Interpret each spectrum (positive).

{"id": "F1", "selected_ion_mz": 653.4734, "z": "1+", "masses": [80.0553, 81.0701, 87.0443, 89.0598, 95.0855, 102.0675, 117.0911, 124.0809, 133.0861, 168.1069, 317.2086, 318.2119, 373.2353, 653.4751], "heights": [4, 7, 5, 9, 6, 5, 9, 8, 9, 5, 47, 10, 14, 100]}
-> Tentative composition C39H66NaO6+. Retention 6.4 min.

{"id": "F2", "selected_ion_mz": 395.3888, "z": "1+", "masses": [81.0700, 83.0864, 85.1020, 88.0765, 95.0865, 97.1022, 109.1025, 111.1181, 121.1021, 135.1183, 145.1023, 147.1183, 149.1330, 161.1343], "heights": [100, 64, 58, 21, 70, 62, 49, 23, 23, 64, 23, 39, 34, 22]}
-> Small ions: 85.1020 C6H13+, 83.0864 C6H11+, 81.0700 C6H9+. Retention 6.4 min.

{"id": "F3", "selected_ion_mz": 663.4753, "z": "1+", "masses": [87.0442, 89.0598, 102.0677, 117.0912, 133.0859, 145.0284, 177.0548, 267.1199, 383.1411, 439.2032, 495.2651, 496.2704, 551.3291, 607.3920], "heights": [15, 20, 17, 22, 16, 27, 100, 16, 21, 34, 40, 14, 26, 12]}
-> Small ions: 133.0859 C6H13O3+, 117.0912 C6H13O2+, 89.0598 C4H9O2+. Retention 6.5 min.

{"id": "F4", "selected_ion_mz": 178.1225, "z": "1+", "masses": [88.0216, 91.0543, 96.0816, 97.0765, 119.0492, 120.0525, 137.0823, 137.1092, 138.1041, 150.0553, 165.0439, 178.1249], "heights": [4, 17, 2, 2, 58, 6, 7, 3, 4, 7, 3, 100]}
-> Neutral losses: C3H9N to 119.0492. Small ions: 91.0543 C7H7+. Formula candidates: C11H16NO+ 0.56. If right, neutral C11H15NO, [M+H]+. Retention 6.5 min.

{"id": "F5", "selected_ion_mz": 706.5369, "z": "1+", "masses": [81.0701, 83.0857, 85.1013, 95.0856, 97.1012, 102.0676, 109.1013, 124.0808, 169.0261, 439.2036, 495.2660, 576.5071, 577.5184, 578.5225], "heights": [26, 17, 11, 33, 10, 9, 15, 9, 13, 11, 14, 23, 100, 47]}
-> Ion C38H77NO8P+, likely [M+NH4]+ of C38H73O8P; structure open. Likely class: Glycerophospholipids. This ion alone may not settle the call. Retention 6.5 min.

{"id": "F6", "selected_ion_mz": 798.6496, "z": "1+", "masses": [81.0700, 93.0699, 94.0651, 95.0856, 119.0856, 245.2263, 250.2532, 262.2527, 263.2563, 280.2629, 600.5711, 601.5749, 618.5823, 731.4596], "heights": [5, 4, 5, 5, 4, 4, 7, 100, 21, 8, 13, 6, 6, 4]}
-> Assigned ions: 600.5711 C40H74NO2+, 280.2629 C18H34NO+, 262.2527 C18H32N+, 250.2532 C17H32N+. Tentatively the lipid HexCer 40:2;O3 (C46H87NO9, [M+H]+). Retention 6.5 min.

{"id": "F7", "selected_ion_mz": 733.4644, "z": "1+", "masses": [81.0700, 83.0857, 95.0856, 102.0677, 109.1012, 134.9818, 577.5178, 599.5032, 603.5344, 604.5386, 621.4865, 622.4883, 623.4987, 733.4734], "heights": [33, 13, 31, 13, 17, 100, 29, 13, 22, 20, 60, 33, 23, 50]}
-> Small ions: 109.1012 C8H13+, 95.0856 C7H11+, 81.0700 C6H9+. Retention 6.6 min.

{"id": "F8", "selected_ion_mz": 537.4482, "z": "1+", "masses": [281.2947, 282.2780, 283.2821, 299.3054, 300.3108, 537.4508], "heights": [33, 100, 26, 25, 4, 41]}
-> Formula candidates: C28H61N2O7+ 0.09. Retention 6.6 min.

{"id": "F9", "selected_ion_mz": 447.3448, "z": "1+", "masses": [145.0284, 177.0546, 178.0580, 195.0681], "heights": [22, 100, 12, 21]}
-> Tentatively octadecyl (E)-3-(4-hydroxy-3-methoxyphenyl)prop-2-enoate, CCCCCCCCCCCCCCCCCCOC(=O)C=Cc1ccc(O)c(OC)c1 or a related isomer (C28H46O4, [M+H]+). Likely class: Cinnamic acids and derivatives. Retention 6.6 min.
Structure candidates for C28H46O4 [M+H]+, most likely first: octadecyl (E)-3-(4-hydroxy-3-methoxyphenyl)prop-2-enoate, CCCCCCCCCCCCCCCCCCOC(=O)C=Cc1ccc(O)c(OC)c1 (0.56); COc1cc(C=CC(=O)OCCCCCCCCCCCCCCCC(C)C)ccc1O (0.11); other (0.33)

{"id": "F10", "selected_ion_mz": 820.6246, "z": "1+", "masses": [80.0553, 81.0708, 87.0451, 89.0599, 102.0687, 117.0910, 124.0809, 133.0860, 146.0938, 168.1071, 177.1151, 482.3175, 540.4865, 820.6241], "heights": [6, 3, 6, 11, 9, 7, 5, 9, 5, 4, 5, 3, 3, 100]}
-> Tentative composition C48H87NO7P+. This scan alone may not settle the call. Retention 6.6 min.

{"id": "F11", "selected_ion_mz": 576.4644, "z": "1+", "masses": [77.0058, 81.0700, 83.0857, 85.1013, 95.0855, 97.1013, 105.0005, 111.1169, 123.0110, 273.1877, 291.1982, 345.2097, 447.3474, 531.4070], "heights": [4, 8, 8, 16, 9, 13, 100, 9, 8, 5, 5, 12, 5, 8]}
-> Ion C32H66NO5S+, likely [M+NH4]+ of C32H62O5S; structure open. Likely class: Carboxylic acids and derivatives. Retention 6.6 min.
Structure candidates for C32H62O5S [M+NH4]+, most likely first: CCCCCCCCCCCCCCOC(=O)CCS(=O)CCC(=O)OCCCCCCCCCCCC (in silico) (0.19); other (0.81)

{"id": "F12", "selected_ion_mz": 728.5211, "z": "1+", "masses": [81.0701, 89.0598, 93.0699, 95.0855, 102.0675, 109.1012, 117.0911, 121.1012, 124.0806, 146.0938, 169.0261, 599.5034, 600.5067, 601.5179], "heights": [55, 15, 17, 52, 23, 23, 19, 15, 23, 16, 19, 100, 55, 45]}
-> Main product ions: 599.5034 C39H67O4+, 81.0701 C6H9+. Tentative composition C40H75NO8P+. Retention 6.6 min.

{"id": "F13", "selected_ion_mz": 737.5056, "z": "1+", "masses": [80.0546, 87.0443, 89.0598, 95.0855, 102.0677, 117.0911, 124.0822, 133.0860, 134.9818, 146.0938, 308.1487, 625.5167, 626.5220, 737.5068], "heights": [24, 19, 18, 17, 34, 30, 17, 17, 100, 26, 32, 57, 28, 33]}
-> Small ions: 117.0911 C6H13O2+, 89.0598 C4H9O2+, 87.0443 C4H7O2+. Retention 6.6 min.

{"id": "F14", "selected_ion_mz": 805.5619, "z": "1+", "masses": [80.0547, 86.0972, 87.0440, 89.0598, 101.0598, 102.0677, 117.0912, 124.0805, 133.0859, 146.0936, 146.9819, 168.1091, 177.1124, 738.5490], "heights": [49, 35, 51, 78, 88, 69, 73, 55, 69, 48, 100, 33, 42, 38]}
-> Small ions: 117.0912 C6H13O2+, 101.0598 C5H9O2+, 89.0598 C4H9O2+. Retention 6.7 min.

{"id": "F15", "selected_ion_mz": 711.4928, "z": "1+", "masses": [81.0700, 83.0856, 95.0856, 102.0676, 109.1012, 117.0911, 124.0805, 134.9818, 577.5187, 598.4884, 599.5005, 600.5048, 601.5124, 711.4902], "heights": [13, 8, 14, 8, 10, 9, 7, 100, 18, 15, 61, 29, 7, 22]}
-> Tentative composition C40H72O8P+. Retention 6.7 min.

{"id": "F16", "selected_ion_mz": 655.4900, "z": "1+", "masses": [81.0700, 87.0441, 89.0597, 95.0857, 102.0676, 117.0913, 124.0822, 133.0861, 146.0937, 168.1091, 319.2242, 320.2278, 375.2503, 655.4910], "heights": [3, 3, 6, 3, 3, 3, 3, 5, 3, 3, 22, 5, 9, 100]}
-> Tentative composition C39H68NaO6+. This scan alone may not settle the call. Retention 6.7 min.

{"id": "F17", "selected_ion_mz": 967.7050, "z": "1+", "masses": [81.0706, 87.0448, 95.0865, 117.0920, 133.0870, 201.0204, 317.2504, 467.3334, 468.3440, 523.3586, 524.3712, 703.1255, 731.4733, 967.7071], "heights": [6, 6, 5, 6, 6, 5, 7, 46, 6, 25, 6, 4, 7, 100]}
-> Small ions: 87.0448 C4H7O2+, 81.0706 C6H9+. Retention 6.7 min.

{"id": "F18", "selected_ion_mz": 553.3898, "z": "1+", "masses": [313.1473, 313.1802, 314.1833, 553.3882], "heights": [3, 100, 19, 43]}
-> Tentative composition C30H58NaO5S+. Retention 6.7 min.
Structure candidates for C30H58O5S [M+Na]+, most likely first: Didodecyl 3,3'-sulphinylbispropionate, CCCCCCCCCCCCOC(=O)CC[S+]([O-])CCC(=O)OCCCCCCCCCCCC (0.37); other (0.63)

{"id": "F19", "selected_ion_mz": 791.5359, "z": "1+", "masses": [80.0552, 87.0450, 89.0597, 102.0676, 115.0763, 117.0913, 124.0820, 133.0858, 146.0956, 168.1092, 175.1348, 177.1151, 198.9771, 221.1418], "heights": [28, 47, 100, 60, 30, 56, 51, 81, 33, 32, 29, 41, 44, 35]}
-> Small ions: 117.0913 C6H13O2+, 89.0597 C4H9O2+. Retention 6.7 min.

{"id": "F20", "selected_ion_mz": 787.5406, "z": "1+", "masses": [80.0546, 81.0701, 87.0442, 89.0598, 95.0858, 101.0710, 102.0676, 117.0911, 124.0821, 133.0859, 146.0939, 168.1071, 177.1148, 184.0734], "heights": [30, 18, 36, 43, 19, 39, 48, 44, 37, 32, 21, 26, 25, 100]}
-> Small ions: 117.0911 C6H13O2+, 101.0710 C4H9N2O+, 89.0598 C4H9O2+. Retention 6.7 min.

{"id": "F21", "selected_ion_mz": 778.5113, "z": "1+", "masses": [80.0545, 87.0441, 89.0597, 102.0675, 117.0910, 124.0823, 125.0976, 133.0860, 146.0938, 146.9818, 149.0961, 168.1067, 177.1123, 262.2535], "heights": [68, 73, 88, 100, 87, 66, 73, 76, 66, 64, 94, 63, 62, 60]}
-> Tentative composition C43H72NO11+. This scan alone may not settle the call. Retention 6.7 min.

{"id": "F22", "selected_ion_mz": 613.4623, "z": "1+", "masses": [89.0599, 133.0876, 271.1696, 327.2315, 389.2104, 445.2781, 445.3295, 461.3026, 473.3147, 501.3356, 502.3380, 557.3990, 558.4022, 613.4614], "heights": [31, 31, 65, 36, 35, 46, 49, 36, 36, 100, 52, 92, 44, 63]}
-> Neutral losses: C4H8 to 557.3990. Small ions: 89.0599 C4H9O2+. Retention 6.7 min.

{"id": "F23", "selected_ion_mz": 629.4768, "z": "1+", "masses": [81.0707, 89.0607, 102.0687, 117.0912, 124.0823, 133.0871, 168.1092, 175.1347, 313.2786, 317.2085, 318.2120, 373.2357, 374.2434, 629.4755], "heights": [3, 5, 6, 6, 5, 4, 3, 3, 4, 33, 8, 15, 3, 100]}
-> Tentative composition C37H66NaO6+. Retention 6.8 min.

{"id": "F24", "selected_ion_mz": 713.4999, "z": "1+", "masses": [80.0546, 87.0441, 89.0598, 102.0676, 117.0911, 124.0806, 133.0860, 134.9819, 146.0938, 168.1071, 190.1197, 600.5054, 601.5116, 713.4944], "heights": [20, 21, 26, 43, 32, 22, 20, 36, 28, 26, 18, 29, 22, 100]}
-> Small ions: 117.0911 C6H13O2+, 89.0598 C4H9O2+, 87.0441 C4H7O2+. Retention 6.8 min.

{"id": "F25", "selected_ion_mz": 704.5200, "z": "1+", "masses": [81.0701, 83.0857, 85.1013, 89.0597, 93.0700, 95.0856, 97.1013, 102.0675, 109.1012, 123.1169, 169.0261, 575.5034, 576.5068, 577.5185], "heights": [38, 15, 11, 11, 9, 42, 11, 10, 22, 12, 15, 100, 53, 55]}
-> Ion C38H75NO8P+, likely [M+NH4]+ of C38H71O8P; structure open. Likely class: Glycerophospholipids. Retention 6.8 min.
Structure candidates for C38H71O8P [M+NH4]+, most likely first: CCCCCC=CCC=CCCCCCCCC(=O)OC(COC(=O)CCCCCCCCCCCCCCC)COP(=O)(O)OC (0.30); CCCCCC=CCC=CCCCCCCCC(=O)OCC(COP(=O)(O)OC)OC(=O)CCCCCCCCCCCCCCC (in silico) (0.04); other (0.66)

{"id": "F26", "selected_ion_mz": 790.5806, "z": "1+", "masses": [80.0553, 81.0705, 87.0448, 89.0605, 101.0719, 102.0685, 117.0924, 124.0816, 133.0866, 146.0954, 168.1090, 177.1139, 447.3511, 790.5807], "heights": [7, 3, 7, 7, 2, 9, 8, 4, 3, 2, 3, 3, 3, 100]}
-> Tentatively the lipid HexCer 38:3;O3 (C44H81NO9, [M+Na]+). This ion alone may not settle the call. Retention 6.8 min.

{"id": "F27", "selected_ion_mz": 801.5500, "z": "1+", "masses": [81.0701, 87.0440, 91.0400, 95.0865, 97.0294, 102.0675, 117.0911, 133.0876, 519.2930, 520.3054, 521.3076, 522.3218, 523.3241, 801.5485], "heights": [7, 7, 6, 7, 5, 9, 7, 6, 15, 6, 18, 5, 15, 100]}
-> Tentative composition C45H78NaO10+. This scan alone may not settle the call. Retention 6.8 min.

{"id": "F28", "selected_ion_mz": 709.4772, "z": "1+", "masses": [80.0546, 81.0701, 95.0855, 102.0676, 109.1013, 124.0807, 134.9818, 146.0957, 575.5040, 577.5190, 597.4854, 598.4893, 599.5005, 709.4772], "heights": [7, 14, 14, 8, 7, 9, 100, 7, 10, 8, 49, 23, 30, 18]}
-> Tentatively CCCCCC=CCC=CCCCCCCCCCC(=O)OC(COC(=O)CCCCCCCCCCCCC)COP(=O)(O)OC or a related isomer (C38H71O8P, [M+Na]+). Likely class: Glycerophospholipids. Retention 6.8 min.
Structure candidates for C38H71O8P [M+Na]+, most likely first: CCCCCC=CCC=CCCCCCCCC(=O)OC(COC(=O)CCCCCCCCCCCCCCC)COP(=O)(O)OC (0.21); CCCC=CCC=CCCCCCCCC(=O)OC(COC(=O)CCCCCCCCCCCCCCCCC)COP(=O)(O)OC (0.04); CCCCCC=CCC=CCCCCCCCCCC(=O)OC(COC(=O)CCCCCCCCCCCCC)COP(=O)(O)OC (0.03); CCCCCCC=CCC=CCCCCCCCC(=O)OC(COC(=O)CCCCCCCCCCCCCC)COP(=O)(O)OC (0.03); other (0.69)

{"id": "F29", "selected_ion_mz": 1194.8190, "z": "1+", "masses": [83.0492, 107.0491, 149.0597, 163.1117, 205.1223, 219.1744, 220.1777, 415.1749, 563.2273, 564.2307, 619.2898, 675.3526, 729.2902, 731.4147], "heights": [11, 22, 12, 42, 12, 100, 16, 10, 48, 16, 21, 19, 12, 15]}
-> Likely Antioxidant 1010, CC(C)(C)c1cc(CCC(=O)OCC(COC(=O)CCc2cc(C(C)(C)C)c(O)c(C(C)(C)C)c2)(COC(=O)CCc2cc(C(C)(C)C)c(O)c(C(C)(C)C)c2)COC(=O)CCc2cc(C(C)(C)C)c(O)c(C(C)(C)C)c2)cc(C(C)(C)C)c1O (C73H108O12, [M+NH4]+). Retention 6.8 min.
Structure candidates for C73H108O12 [M+NH4]+, most likely first: Antioxidant 1010, CC(C)(C)c1cc(CCC(=O)OCC(COC(=O)CCc2cc(C(C)(C)C)c(O)c(C(C)(C)C)c2)(COC(=O)CCc2cc(C(C)(C)C)c(O)c(C(C)(C)C)c2)COC(=O)CCc2cc(C(C)(C)C)c(O)c(C(C)(C)C)c2)cc(C(C)(C)C)c1O (0.84); other (0.16)

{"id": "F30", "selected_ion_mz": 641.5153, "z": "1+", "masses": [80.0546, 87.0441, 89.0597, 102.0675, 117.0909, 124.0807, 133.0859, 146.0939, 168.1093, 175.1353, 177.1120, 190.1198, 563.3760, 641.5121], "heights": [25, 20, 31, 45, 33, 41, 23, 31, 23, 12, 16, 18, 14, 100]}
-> Small ions: 133.0859 C6H13O3+, 89.0597 C4H9O2+, 87.0441 C4H7O2+. Retention 6.9 min.

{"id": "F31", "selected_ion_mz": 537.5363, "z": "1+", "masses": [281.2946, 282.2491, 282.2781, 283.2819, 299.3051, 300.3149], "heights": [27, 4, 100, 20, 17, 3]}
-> Tentatively N-[2-(hexadecanoylamino)ethyl]hexadecanamide, CCCCCCCCCCCCCCCC(=O)NCCNC(=O)CCCCCCCCCCCCCCC or a related isomer (C34H68N2O2, [M+H]+). Likely class: Fatty Acyls. Retention 7.0 min.
Structure candidates for C34H68N2O2 [M+H]+, most likely first: N-[2-(hexadecanoylamino)ethyl]hexadecanamide, CCCCCCCCCCCCCCCC(=O)NCCNC(=O)CCCCCCCCCCCCCCC (0.68); other (0.32)

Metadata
Sample origin: Zea mays
Instrument: Q-Exactive
Preparation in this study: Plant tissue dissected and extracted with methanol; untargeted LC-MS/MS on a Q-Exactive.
Material: corn plant tissue
Treatment: untreated control
Extract: methanol
Data set: Corn-Bacillus Interaction V
Keywords: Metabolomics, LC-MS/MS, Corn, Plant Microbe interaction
